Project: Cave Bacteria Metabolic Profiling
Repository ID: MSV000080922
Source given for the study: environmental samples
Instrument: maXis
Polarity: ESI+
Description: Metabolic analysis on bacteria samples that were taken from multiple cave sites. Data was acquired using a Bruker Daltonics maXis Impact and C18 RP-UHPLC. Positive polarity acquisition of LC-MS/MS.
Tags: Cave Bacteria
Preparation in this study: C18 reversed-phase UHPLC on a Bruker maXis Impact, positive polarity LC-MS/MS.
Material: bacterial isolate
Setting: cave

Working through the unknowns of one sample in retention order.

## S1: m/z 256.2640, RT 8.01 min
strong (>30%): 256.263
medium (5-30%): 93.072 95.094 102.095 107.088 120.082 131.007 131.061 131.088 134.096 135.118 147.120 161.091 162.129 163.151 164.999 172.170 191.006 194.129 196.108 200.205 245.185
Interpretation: Best ion formula, uncertain: C16H34NO+. This scan alone may not settle the call.

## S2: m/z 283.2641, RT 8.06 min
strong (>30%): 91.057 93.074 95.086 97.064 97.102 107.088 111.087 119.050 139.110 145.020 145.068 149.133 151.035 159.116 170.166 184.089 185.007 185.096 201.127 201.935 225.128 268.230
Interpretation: Best ion formula, uncertain: C18H35O2+. Some main peaks are unassigned, so the spectrum may be mixed.

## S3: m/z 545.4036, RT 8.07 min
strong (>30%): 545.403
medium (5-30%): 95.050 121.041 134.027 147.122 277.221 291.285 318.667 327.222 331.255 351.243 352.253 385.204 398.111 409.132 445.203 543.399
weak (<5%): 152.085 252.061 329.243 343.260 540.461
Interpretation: Best ion formula, uncertain: C28H58NaO8+. Another ion of the same compound would help confirm this.

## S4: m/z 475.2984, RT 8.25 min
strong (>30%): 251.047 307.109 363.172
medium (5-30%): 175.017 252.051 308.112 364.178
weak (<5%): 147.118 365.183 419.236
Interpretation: Ion C28H44O4P+, likely [M+H]+ of C28H43O4P; structure open. Likely class: Organic phosphoric acids and derivatives.
Candidates for C28H43O4P [M+H]+, with the chance of each: bis(2,4-ditert-butylphenyl) hydrogen phosphate, CC(C)(C)c1ccc(OP(=O)(O)Oc2ccc(C(C)(C)C)cc2C(C)(C)C)c(C(C)(C)C)c1, p=0.30 | bis(2,6-ditert-butylphenyl) hydrogen phosphate, CC(C)(C)c1cccc(C(C)(C)C)c1OP(=O)(O)Oc1c(C(C)(C)C)cccc1C(C)(C)C, p=0.07 | CC(C)(C)CC(C)(C)c1ccc(OP(=O)(O)Oc2ccc(C(C)(C)CC(C)(C)C)cc2)cc1, p=0.04 | bis(3,5-ditert-butylphenyl) hydrogen phosphate, CC(C)(C)c1cc(OP(=O)(O)Oc2cc(C(C)(C)C)cc(C(C)(C)C)c2)cc(C(C)(C)C)c1, p=0.03 | none of these, p=0.56
Fragment ions: 307.109 C16H20O4P+ | 363.172 C20H28O4P+ | 419.236 C24H36O4P+ (loss of C4H8)

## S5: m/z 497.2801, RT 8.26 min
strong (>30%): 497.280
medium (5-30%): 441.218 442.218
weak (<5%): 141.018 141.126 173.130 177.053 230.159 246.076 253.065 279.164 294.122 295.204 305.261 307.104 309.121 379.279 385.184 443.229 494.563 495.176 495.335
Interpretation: Best ion formula, uncertain: C28H43NaO4P+. Another ion of the same compound would help confirm this.

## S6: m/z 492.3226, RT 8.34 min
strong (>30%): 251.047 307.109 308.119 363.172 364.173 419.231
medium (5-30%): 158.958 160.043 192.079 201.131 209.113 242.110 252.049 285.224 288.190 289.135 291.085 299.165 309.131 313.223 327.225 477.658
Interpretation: Best ion formula, uncertain: C30H42N3O3+.
Fragment ions: 285.224 C20H29O+ | 289.135 C19H17N2O+ | 299.165 C19H23O3+ | 307.109 C18H15N2O3+ | 363.172 C22H23N2O3+ | 419.231 C26H31N2O3+ (loss of C4H11N)

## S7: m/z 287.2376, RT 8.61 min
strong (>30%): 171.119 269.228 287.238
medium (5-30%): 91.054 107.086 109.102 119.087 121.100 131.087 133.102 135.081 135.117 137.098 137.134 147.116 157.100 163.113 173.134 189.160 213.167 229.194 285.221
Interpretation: Ion formula C20H31O+; adduct and structure open.
Fragment ions: 91.054 C7H7+ | 107.086 C8H11+ | 109.102 C8H13+ | 119.087 C9H11+ | 121.100 C9H13+ | 131.087 C10H11+ | 133.102 C10H13+ | 135.081 C9H11O+ | 135.117 C10H15+ | 137.134 C10H17+ | 147.116 C11H15+ | 157.100 C12H13+ | 163.113 C11H15O+ | 173.134 C13H17+ | 229.194 C17H25+ (loss of C3H6O) | 269.228 C20H29+ (loss of H2O) | 287.238 C20H31O+ (precursor)

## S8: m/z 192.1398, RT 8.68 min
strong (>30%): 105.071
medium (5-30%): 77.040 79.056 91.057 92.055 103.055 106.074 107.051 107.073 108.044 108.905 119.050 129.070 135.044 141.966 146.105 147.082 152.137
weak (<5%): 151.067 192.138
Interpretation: Ion formula C12H18NO+; adduct and structure open. This scan alone may not settle the call.
Fragment ions: 77.040 C6H5+ | 103.055 C8H7+ (loss of C4H11NO) | 105.071 C8H9+ (loss of C4H9NO) | 107.051 C7H7O+ (loss of C5H11N) | 108.044 C6H6NO+ (loss of C6H12) | 119.050 C8H7O+ (loss of C4H11N) | 129.070 C10H9+ (loss of C2H9NO) | 147.082 C10H11O+ (loss of C2H7N) | 192.138 C12H18NO+ (precursor)

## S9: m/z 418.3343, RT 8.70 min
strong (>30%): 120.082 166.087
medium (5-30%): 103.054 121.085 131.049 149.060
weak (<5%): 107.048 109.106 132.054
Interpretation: Ion C26H44NO3+, likely [M+H]+ of C26H43NO3; structure open. This scan alone may not settle the call.
Candidates for C26H43NO3 [M+H]+, with the chance of each: Phe-C17:0, CCCCCCCCCCCCCCCCC(=O)NC(Cc1ccccc1)C(=O)O (in silico), p=0.07 | none of these, p=0.93
Fragment ions: 103.054 C8H7+ | 107.048 C7H7O+ | 120.082 C8H10N+ | 131.049 C9H7O+ | 149.060 C9H9O2+ | 166.087 C9H12NO2+

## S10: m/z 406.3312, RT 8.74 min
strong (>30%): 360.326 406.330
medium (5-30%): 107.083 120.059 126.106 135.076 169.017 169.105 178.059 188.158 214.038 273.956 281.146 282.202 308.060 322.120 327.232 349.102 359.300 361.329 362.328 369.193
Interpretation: Best ion formula, uncertain: C25H44NO3+.

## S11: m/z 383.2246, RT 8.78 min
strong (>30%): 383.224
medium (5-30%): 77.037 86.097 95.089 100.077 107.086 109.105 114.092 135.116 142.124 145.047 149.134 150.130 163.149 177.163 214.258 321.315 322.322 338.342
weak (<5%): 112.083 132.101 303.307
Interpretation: Fragments with one fitting formula: 163.149 C12H19+, 149.134 C11H17+, 142.124 C8H16NO+, 107.086 C8H11+, 86.097 C5H12N+.

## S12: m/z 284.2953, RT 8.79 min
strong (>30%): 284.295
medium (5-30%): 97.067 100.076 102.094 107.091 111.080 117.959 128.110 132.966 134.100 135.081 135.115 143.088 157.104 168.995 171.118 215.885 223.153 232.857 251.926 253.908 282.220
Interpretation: Best ion formula, uncertain: C18H38NO+.

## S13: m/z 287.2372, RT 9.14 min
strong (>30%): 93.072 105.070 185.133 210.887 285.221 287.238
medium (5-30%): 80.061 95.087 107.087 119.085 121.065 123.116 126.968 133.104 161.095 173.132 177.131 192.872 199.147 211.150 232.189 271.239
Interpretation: Best ion formula, uncertain: C20H31O+.

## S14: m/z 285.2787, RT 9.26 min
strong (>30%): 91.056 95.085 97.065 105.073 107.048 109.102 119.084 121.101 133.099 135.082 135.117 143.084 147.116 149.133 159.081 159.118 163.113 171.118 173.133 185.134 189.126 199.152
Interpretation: Best ion formula, uncertain: C18H37O2+. Some main peaks are unassigned, so the spectrum may be mixed.

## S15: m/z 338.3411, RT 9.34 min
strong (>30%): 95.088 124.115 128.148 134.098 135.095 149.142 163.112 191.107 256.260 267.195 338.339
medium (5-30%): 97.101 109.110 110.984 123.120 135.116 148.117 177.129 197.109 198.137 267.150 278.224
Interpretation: Ion formula C22H44NO+; adduct and structure open. This scan alone may not settle the call. Some main peaks are unassigned, so the spectrum may be mixed.

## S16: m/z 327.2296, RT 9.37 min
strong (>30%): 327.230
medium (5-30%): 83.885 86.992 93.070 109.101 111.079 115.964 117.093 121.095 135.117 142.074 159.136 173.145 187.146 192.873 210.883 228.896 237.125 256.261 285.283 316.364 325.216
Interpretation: Best ion formula, uncertain: C20H32NaO2+. Another ion of the same compound would help confirm this.

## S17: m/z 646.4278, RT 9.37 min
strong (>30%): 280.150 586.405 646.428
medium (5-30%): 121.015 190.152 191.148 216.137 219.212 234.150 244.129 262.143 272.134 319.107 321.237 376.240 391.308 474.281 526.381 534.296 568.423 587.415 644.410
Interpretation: Best ion formula, uncertain: C35H61NNaO8+. This scan alone may not settle the call.
Fragment ions: 121.015 C3H5O5+ | 219.212 C16H27+ | 234.150 C14H20NO2+ | 272.134 C9H22NO8+ | 280.150 C13H23NNaO4+ | 321.237 C18H34NaO3+ | 391.308 C21H43O6+ | 474.281 C25H41NNaO6+ | 526.381 C31H53NNaO4+ | 586.405 C33H57NNaO6+ (loss of C2H4O2) | 646.428 C35H61NNaO8+ (precursor)

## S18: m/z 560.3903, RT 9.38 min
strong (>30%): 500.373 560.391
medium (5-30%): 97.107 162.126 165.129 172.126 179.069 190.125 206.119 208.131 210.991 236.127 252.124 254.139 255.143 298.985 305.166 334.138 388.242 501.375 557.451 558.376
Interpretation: Best ion formula, uncertain: C31H55NNaO6+. This scan alone may not settle the call.
Fragment ions: 162.126 C9H17NNa+ | 165.129 C11H17O+ | 206.119 C12H16NO2+ | 208.131 C10H19NNaO2+ | 388.242 C21H35NNaO4+ | 500.373 C29H51NNaO4+ (loss of C2H4O2) | 560.391 C31H55NNaO6+ (precursor)

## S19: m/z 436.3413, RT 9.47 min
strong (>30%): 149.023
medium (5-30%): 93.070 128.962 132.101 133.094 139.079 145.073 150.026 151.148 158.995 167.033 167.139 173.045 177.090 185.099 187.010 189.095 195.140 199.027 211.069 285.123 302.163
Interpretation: Best ion formula, uncertain: C26H46NO4+.
Candidates for C26H42O4 [M+NH4]+, with the chance of each: Dinonyl phthalate, CCCCCCCCCOC(=O)c1ccccc1C(=O)OCCCCCCCCC, p=0.14 | Octyl decyl phthalate, CCCCCCCCCCOC(=O)c1ccccc1C(=O)OCCCCCCCC, p=0.06 | 2-octadecoxycarbonylbenzoic acid, CCCCCCCCCCCCCCCCCCOC(=O)c1ccccc1C(=O)O, p=0.05 | none of these, p=0.75
Fragment ions: 93.070 C7H9+ | 149.023 C8H5O3+ | 151.148 C11H19+ | 167.033 C8H7O4+ | 177.090 C11H13O2+ | 195.140 C12H19O2+

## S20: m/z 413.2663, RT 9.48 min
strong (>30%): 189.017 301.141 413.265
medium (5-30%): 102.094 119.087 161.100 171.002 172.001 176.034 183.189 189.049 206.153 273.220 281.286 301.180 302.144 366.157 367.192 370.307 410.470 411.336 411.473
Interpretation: [M+Na]+ of C24H38O4; a weak lead is Diisooctyl phthalate, CC(C)CCCCCOC(=O)c1ccccc1C(=O)OCCCCCC(C)C or something close to it.

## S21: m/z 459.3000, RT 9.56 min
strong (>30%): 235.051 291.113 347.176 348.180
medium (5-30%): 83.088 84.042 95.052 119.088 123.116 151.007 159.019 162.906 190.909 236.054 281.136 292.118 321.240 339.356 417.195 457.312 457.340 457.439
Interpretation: Ion C28H44O3P+, likely [M+H]+ of C28H43O3P; structure open. This scan alone may not settle the call.
Candidates for C28H43O3P [M+H]+, with the chance of each: bis(2,4-ditert-butylphenyl) hydrogen phosphite, CC(C)(C)c1ccc(OP(O)Oc2ccc(C(C)(C)C)cc2C(C)(C)C)c(C(C)(C)C)c1, p=0.40 | bis(3,5-ditert-butylphenyl) hydrogen phosphite, CC(C)(C)c1cc(OP(O)Oc2cc(C(C)(C)C)cc(C(C)(C)C)c2)cc(C(C)(C)C)c1, p=0.03 | bis(3,4-ditert-butylphenyl) hydrogen phosphite, CC(C)(C)c1ccc(OP(O)Oc2ccc(C(C)(C)C)c(C(C)(C)C)c2)cc1C(C)(C)C, p=0.03 | none of these, p=0.54
Fragment ions: 123.116 C9H15+ | 159.019 C6H8O3P+ | 235.051 C12H12O3P+ | 291.113 C16H20O3P+ | 347.176 C20H28O3P+

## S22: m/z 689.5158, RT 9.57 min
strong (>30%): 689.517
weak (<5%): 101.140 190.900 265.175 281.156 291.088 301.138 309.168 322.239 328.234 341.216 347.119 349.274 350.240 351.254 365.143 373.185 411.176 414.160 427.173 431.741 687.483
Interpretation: Best ion formula, uncertain: C38H74O8P+. This scan alone may not settle the call.
